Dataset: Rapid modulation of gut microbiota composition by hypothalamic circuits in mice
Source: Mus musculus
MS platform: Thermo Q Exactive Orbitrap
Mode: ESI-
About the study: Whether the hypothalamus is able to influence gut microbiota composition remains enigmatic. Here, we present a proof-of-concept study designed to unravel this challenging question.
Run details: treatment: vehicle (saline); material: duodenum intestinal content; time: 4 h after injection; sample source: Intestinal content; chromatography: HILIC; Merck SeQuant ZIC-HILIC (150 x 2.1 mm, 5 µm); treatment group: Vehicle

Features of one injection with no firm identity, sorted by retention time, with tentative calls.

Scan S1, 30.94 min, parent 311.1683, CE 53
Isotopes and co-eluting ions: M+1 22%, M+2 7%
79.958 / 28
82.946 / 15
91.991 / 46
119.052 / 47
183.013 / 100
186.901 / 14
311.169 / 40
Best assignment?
Likely C11-LAS, CCCCCCC(CCCC)c1ccc(S(=O)(=O)O)cc1 or a close isomer (C17H28O3S, [M-H]-).
Fragment ions: 311.169 precursor; 183.013 C8H7O3S- (loss of C9H20)
Candidates for C17H28O3S [M-H]-, with the chance of each: 4-undecan-3-ylbenzenesulfonic acid, CCCCCCCCC(CC)c1ccc(S(=O)(=O)O)cc1: 0.10; C11-LAS, CCCCCCC(CCCC)c1ccc(S(=O)(=O)O)cc1: 0.07; 4-undecan-6-ylbenzenesulfonic acid, CCCCCC(CCCCC)c1ccc(S(=O)(=O)O)cc1: 0.05; 4-undecan-2-ylbenzenesulfonic acid, CCCCCCCCCC(C)c1ccc(S(=O)(=O)O)cc1: 0.04; not listed: 0.74

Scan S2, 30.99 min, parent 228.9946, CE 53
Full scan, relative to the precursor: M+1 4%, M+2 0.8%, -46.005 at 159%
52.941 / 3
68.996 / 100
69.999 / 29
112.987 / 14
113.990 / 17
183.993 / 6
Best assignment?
Composition C4H3F6O4-; not identified further. A better scan would help confirm this.
Fragment ions: 68.996 CF3- (loss of C3H3F3O4)

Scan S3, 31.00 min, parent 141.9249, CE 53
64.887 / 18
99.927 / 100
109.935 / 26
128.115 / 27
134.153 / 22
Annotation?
Likely inorganic or metal-containing ion.

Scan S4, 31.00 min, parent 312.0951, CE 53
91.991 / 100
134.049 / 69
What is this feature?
Likely Adenosine, Nc1ncnc2c1ncn2C1OC(CO)C(O)C1O or a close isomer (C10H13N5O4, [M+HCOO]-).
Fragment ions: 134.049 C7H6N2O-•
Candidates for C10H13N5O4 [M+HCOO]-, with the chance of each: Adenosine, Nc1ncnc2c1ncn2C1OC(CO)C(O)C1O: 0.37; not listed: 0.63

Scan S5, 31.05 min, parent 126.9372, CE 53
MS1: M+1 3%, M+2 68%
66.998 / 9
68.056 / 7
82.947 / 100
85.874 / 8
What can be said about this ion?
Likely inorganic or metal-containing ion.

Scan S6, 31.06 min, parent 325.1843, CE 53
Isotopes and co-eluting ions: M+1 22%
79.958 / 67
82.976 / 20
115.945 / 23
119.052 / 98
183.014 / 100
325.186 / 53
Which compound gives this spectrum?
Best ion formula, uncertain: C18H29O3S-.

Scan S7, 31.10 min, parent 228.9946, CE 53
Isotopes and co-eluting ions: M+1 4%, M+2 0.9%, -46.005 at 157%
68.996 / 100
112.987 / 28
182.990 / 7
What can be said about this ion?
Best ion formula, uncertain: C4H3F6O4-.
Fragment ions: 182.990 C3HF6O2- (loss of CH2O2); 68.996 CF3- (loss of C3H3F3O4)

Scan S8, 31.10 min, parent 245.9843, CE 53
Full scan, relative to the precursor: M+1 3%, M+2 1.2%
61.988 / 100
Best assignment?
Tentative formulas, best first: C4H9NO7PS-, score 0.60. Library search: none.

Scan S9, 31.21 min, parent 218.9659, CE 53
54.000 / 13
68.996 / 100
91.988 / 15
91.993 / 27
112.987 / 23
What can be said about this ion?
Likely 1,1,1,3,3,3-hexafluoropropane-2,2-diol, OC(O)(C(F)(F)F)C(F)(F)F (C3H2F6O2, [M+Cl]-). A better scan would help confirm this.
Fragment ions: 68.996 CF3- (loss of C2H2ClF3O2)
Candidates for C3H2F6O2 [M+Cl]-, with the chance of each: 1,1,1,3,3,3-hexafluoropropane-2,2-diol, OC(O)(C(F)(F)F)C(F)(F)F: 0.75; not listed: 0.25

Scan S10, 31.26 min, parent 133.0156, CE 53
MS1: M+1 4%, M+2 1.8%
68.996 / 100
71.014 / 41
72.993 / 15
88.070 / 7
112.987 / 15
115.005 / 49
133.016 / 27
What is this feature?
Best ion formula, uncertain: C5HN4O-. A better scan would help confirm this. Some main peaks are unassigned, so the spectrum may be mixed.

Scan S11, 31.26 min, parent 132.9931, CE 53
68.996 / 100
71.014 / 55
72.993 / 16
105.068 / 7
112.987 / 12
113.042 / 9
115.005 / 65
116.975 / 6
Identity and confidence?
By mass alone: 71.014 C3H3O2-. No confident formula. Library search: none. The spectrum may be mixed.

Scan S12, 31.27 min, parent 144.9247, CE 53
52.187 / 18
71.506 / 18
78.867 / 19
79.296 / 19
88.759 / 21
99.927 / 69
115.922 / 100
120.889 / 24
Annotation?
Likely inorganic or metal-containing ion. A better scan would help confirm this. The spectrum may be mixed.

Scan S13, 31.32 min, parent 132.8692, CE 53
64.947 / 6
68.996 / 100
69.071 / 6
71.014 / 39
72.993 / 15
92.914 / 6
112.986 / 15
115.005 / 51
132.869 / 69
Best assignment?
No confident formula. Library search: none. The spectrum may be mixed.

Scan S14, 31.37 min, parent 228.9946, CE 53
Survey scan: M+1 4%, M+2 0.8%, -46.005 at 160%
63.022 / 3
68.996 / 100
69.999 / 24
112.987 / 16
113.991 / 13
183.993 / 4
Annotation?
Composition C4H3F6O4-; not identified further. A better scan would help confirm this.
Fragment ions: 68.996 CF3- (loss of C3H3F3O4)

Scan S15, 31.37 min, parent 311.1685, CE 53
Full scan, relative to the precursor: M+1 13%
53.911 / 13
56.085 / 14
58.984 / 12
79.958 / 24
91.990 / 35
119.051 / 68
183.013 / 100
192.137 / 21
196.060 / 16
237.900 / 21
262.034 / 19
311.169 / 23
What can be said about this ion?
Composition C17H27O3S-; not identified further. A better scan would help confirm this.
